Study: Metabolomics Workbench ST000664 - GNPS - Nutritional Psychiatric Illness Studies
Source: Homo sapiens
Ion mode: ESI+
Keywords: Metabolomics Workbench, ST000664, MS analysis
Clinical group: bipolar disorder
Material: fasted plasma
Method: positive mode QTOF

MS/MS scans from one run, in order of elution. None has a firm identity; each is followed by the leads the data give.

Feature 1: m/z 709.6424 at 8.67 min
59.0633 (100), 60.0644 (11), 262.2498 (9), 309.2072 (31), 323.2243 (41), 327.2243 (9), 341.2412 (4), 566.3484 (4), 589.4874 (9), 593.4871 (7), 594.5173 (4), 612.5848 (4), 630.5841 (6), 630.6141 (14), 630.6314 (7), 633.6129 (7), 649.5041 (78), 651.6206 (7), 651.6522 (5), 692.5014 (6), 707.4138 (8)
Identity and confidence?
Tentative composition C43H85N2O5+. This ion alone may not settle the call.

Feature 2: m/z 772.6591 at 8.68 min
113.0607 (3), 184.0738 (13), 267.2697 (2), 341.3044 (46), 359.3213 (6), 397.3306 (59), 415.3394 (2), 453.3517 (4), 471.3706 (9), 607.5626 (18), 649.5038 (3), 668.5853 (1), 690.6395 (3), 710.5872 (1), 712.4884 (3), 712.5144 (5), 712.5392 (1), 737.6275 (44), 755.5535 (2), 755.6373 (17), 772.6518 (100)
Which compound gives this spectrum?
Mass differences fit NH3 to 755.6373, H2O + NH3 to 737.6275.

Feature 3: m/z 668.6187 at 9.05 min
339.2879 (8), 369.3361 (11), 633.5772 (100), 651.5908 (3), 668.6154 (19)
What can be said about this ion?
Tentative composition C41H82NO5+. This scan alone may not settle the call.

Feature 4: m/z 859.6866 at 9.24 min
59.0637 (6), 184.0739 (27, C5H15NO4P+), 184.0966 (6, C9H14NO3+), 185.0750 (3), 195.0360 (100), 196.0416 (6), 201.0459 (8), 237.0776 (12), 478.3231 (9), 547.4677 (4), 550.4735 (10), 604.5248 (8), 647.5543 (8), 670.5682 (4), 675.5826 (6, C38H80N2O5P+), 696.5938 (9), 740.4493 (5), 755.5421 (21), 755.6308 (9), 764.4827 (14), 764.5194 (21), 776.5245 (7), 776.5548 (7), 781.5597 (9), 794.5532 (20), 799.5934 (7), 800.5128 (14), 801.6559 (5), 801.7000 (24), 824.6172 (7), 841.5859 (12), 842.6662 (7, C48H93NO8P+)
Best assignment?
Probably PC 40:2, C48H92NO8P, as [M+NH4]+. Estimated probability 0.76.

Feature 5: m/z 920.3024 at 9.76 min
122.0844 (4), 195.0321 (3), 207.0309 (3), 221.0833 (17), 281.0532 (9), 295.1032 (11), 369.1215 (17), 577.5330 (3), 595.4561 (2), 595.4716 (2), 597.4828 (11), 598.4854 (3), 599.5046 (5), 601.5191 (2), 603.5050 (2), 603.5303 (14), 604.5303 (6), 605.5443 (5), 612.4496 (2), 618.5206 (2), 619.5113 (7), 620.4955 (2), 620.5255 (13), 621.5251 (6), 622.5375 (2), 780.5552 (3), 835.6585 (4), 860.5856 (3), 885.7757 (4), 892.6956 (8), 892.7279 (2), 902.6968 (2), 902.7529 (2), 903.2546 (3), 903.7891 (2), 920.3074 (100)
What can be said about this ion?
Reads as siloxane background ion. This scan alone may not settle the call. Estimated probability 0.93.

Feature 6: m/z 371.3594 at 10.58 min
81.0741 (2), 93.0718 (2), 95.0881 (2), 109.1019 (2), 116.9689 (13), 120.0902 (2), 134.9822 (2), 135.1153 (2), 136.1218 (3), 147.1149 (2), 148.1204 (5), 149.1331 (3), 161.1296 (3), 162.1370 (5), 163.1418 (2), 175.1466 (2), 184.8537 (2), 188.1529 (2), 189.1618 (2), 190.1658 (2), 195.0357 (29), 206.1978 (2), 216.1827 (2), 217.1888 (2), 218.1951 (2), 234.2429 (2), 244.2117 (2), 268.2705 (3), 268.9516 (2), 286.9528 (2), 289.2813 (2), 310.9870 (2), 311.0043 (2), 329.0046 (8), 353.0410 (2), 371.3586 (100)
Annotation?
By mass alone: 149.1331 C11H17+, 109.1019 C8H13+.

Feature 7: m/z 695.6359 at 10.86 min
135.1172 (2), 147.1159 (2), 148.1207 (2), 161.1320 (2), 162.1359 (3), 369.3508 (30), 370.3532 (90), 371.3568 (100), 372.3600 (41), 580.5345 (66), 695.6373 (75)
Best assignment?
Formula candidates: C41H83N4O4+, score 0.35.

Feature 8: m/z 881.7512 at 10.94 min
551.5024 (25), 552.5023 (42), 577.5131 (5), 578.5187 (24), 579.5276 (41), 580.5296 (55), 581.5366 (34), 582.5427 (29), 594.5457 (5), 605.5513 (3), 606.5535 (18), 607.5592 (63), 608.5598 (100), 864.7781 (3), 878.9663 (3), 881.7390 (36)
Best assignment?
Composition C55H102NaO6+; not identified further. This ion alone may not settle the call.

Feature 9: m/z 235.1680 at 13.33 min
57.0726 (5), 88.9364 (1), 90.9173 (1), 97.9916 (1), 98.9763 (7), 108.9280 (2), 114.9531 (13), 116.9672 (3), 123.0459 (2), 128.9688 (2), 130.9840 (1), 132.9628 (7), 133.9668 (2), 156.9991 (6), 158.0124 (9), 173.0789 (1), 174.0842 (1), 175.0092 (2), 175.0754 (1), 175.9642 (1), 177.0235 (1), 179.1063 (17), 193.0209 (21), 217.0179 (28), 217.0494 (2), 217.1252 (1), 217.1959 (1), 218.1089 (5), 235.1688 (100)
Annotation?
Ion C15H23O2+, likely [M+H]+ of C15H22O2; structure open.

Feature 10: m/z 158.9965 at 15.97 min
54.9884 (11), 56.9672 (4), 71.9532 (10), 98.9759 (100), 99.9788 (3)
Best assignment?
Reads as inorganic or metal-containing ion. Estimated probability 0.80.

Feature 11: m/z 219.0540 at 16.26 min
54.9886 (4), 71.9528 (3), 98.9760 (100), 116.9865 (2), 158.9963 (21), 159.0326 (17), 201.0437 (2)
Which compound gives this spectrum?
Reads as metal adduct ion. Estimated probability 0.60.

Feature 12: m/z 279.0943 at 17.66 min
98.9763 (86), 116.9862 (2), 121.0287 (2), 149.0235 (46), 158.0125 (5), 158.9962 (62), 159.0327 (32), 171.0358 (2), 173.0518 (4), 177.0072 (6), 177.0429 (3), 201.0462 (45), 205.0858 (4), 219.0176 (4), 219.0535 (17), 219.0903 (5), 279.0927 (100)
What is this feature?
Composition C18H16OP+; not identified further. Much of the strong signal is not assigned to this ion.

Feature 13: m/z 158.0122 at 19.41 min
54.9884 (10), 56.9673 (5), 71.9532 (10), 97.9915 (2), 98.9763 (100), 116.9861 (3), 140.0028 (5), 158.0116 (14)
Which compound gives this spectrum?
Reads as inorganic or metal-containing ion. Estimated probability 0.80.
